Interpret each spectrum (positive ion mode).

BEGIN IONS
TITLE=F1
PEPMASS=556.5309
83.0867 7
254.2843 9 C17H36N+
266.2837 21 C18H36N+
270.2792 8 C17H36NO+
284.2950 32 C18H38NO+
302.3035 9
520.5059 16
538.5193 100 C34H68NO3+ (loss of H2O)
539.5240 26
556.5306 50 precursor
END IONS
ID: Probably Cer 34:0;O3, C34H69NO4, as [M+H]+. It comes off at 517 s.

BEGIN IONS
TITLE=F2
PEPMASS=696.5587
133.0998 7
147.1161 6 C11H15+
158.0800 9
201.1648 12
215.1793 9 C16H23+
321.2576 7 C24H33+
339.2711 14
414.3004 100 C26H40NO3+
415.3044 37
416.3086 7
END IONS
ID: Best ion formula, uncertain: C44H74NO5+. It comes off at 515 s.

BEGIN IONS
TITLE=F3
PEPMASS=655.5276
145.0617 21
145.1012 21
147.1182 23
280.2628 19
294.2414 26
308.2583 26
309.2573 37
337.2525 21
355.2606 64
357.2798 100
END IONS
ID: Best ion formula, uncertain: C42H71O5+. This scan alone may not settle the call. It comes off at 523 s.

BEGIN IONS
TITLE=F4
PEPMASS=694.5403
121.1013 18 C9H13+
135.1169 13 C10H15+
149.1337 13
158.0823 14
323.2717 17
341.2850 20 C24H37O+
414.3022 37
416.3172 100 C26H42NO3+
417.3193 28
552.5331 16
END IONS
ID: [M+H]+ of C44H71NO5; a weak lead is CCC=CCC=CCC=CCCCCCCCC(=O)OC1CCC2(C)C(CCC3C2CCC2(C)C(C(C)CCC(=O)NCC(=O)O)CCC32)C1 or something close to it. It comes off at 521 s.
Ranked candidates for C44H71NO5 [M+H]+: 0.50 CCC=CCC=CCC=CCCCCCCCC(=O)OC1CCC2(C)C(CCC3C2CCC2(C)C(C(C)CCC(=O)NCC(=O)O)CCC32)C1; 0.50 other

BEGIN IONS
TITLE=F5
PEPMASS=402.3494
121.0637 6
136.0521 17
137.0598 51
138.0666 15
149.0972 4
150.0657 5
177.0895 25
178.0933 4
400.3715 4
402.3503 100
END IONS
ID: Small ions: 150.0657 C7H8N3O+, 138.0666 C6H8N3O+, 137.0598 C8H9O2+. It comes off at 518 s.

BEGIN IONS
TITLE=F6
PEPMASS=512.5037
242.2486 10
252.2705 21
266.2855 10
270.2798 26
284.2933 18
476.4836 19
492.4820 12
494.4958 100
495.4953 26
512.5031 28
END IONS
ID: Ion formula C32H66NO3+; adduct and structure open. This scan alone may not settle the call. It comes off at 524 s.

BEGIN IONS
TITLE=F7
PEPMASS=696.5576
76.0397 6 C2H6NO2+
121.1024 7
133.1011 6 C10H13+
135.1172 5 C10H15+
158.0814 7 C7H12NO3+
201.1632 6 C15H21+
321.2572 8 C24H33+
339.2691 12 C24H35O+
414.3012 100 C26H40NO3+
415.3032 24
END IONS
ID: Best ion formula, uncertain: C44H74NO5+. It comes off at 516 s.

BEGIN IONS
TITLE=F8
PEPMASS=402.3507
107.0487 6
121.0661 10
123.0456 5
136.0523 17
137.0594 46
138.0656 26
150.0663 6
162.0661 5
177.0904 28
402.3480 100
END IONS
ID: Small ions: 138.0656 C6H8N3O+, 107.0487 C7H7O+. It comes off at 516 s.

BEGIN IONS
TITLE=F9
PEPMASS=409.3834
81.0711 34
95.0854 25 C7H11+
107.0863 29 C8H11+
109.1009 22 C8H13+
119.0846 16 C9H11+
123.1161 18 C9H15+
145.1013 19 C11H13+
149.1342 16
159.1175 18 C12H15+
409.3830 100 precursor
END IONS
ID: Ion formula C30H49+; adduct and structure open. This scan alone may not settle the call. It comes off at 513 s.

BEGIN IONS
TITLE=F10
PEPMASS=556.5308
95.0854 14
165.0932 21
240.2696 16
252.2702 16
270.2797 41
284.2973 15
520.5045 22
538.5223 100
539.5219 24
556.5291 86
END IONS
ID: Ion formula C34H70NO4+; adduct and structure open. This scan alone may not settle the call. It comes off at 511 s.

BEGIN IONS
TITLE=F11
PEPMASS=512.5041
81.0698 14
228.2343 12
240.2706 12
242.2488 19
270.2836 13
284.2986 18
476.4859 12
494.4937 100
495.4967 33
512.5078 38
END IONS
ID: Ion C32H66NO3+, likely [M+H]+ of C32H65NO3; structure open. It comes off at 524 s.

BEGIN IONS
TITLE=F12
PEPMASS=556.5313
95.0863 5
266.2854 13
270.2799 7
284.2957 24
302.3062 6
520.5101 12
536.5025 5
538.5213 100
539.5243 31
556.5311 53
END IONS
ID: Ion formula C34H70NO4+; adduct and structure open. It comes off at 514 s.

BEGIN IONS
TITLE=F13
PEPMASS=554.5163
252.2674 14
264.2689 52 C18H34N+
268.2631 11 C17H34NO+
282.2795 100 C18H36NO+
283.2831 18
300.2897 22 C18H38NO2+
518.4939 24 C34H64NO2+ (loss of 2 H2O)
536.5046 30 C34H66NO3+ (loss of H2O)
538.5204 12
554.5132 12 precursor
END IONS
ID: Ion C34H68NO4+, likely [M+H]+ of C34H67NO4; structure open. It comes off at 526 s.

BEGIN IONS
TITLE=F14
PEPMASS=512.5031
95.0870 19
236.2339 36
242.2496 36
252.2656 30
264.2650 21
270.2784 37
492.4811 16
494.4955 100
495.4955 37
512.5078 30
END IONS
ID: Best ion formula, uncertain: C32H66NO3+. It comes off at 518 s.

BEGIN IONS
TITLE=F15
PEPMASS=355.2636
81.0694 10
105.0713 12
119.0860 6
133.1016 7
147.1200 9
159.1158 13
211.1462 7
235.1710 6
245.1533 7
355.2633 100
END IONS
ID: Ion formula C24H35O2+; adduct and structure open. May be an in-source fragment. It comes off at 518 s.

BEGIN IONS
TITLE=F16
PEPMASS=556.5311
95.0862 7 C7H11+
254.2858 7
266.2851 25 C18H36N+
270.2778 9
284.2940 35 C18H38NO+
302.3043 9 C18H40NO2+
520.5077 16 C34H66NO2+ (loss of 2 H2O)
538.5201 100 C34H68NO3+ (loss of H2O)
539.5240 30
556.5292 49 precursor
END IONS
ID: Probably Cer 34:0;O3, C34H69NO4, as [M+H]+. It comes off at 516 s.

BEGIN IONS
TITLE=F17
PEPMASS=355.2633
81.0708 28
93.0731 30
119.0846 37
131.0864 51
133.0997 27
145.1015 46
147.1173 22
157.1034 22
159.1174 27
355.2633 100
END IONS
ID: Ion formula C24H35O2+; adduct and structure open. May be an in-source fragment. It comes off at 513 s.

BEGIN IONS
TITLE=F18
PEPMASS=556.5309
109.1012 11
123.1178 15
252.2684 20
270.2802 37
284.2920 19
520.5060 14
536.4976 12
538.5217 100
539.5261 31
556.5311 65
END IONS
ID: Ion formula C34H70NO4+; adduct and structure open. It comes off at 512 s.

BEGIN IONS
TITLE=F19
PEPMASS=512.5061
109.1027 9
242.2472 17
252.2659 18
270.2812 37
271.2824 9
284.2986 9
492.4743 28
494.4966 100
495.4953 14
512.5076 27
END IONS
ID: Ion formula C32H66NO3+; adduct and structure open. This scan alone may not settle the call. It comes off at 522 s.

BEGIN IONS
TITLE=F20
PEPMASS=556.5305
81.0712 7
83.0858 7 C6H11+
95.0860 8 C7H11+
254.2487 7 C16H32NO+
266.2846 24 C18H36N+
284.2943 33 C18H38NO+
520.5106 17
538.5206 100 C34H68NO3+ (loss of H2O)
539.5247 28
556.5314 53 precursor
END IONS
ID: Probably Cer 34:0;O3, C34H69NO4, as [M+H]+. It comes off at 515 s.

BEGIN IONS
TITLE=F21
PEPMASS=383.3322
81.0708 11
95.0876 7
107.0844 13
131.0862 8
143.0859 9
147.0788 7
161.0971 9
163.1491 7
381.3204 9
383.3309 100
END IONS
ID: Best ion formula, uncertain: C27H43O+. This scan alone may not settle the call. It comes off at 517 s.

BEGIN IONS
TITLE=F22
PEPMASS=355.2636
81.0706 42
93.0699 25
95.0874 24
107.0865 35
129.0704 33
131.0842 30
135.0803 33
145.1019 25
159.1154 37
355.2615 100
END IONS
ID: Ion formula C24H35O2+; adduct and structure open. May be an in-source fragment. It comes off at 513 s.

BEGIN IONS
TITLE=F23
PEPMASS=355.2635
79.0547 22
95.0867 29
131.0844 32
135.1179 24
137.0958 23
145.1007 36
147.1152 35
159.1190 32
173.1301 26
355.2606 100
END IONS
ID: Small ions: 145.1007 C11H13+, 137.0958 C9H13O+, 79.0547 C6H7+. It comes off at 514 s.

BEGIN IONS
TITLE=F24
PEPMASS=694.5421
76.0404 11
135.1159 6 C10H15+
173.1349 7
177.1309 7
323.2698 12
341.2834 21 C24H37O+
414.3007 24 C26H40NO3+
416.3165 100 C26H42NO3+
417.3181 21
552.5339 11
END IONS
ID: [M+H]+ of C44H71NO5; a weak lead is CCC=CCC=CCC=CCCCCCCCC(=O)OC1CCC2(C)C(CCC3C2CCC2(C)C(C(C)CCC(=O)NCC(=O)O)CCC32)C1 or something close to it. It comes off at 522 s.
Ranked candidates for C44H71NO5 [M+H]+: 0.51 CCC=CCC=CCC=CCCCCCCCC(=O)OC1CCC2(C)C(CCC3C2CCC2(C)C(C(C)CCC(=O)NCC(=O)O)CCC32)C1; 0.49 other

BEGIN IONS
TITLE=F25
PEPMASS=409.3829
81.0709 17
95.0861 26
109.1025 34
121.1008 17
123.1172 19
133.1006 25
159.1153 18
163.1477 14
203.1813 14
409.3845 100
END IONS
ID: Ion formula C30H49+; adduct and structure open. This scan alone may not settle the call. It comes off at 512 s.

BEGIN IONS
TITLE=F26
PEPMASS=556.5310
252.2689 24 C17H34N+
262.2561 11
264.2690 11 C18H34N+
266.2834 10 C18H36N+
270.2801 37
284.2962 15
520.5070 13 C34H66NO2+ (loss of 2 H2O)
538.5193 100 C34H68NO3+ (loss of H2O)
539.5227 29
556.5286 51 precursor
END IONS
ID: Ion C34H70NO4+, likely [M+H]+ of C34H69NO4; structure open. It comes off at 510 s.

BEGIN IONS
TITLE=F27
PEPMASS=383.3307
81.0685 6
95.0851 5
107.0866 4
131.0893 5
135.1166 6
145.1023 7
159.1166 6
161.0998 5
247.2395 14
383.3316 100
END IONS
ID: Best ion formula, uncertain: C27H43O+. It comes off at 518 s.

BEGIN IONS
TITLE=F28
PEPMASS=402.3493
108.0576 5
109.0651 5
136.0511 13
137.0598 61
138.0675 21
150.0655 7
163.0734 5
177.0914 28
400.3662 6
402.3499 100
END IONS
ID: Candidate ion formulas, none certain: C23H49NO2P+ (score 0.09, explains 51%). Small ions: 137.0598 C8H9O2+, 109.0651 C7H9O+. It comes off at 517 s.

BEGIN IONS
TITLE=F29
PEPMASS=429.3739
149.0985 11
163.1132 14
164.0832 9
165.0910 100 C10H13O2+
166.0935 15
177.0898 10
205.1231 16 C13H17O2+
427.3553 17
427.3947 35
429.3685 47 precursor
END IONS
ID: Best ion formula, uncertain: C29H49O2+. It comes off at 526 s.

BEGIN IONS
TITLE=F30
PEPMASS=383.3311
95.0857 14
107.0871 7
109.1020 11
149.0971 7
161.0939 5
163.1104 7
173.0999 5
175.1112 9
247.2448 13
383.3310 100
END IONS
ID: Best ion formula, uncertain: C27H43O+. It comes off at 519 s.

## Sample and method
Organism or sample type: Homo sapiens
Mass spectrometer: maXis
Sample: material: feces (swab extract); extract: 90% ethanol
Data set: AMG 500 09202016
Keywords: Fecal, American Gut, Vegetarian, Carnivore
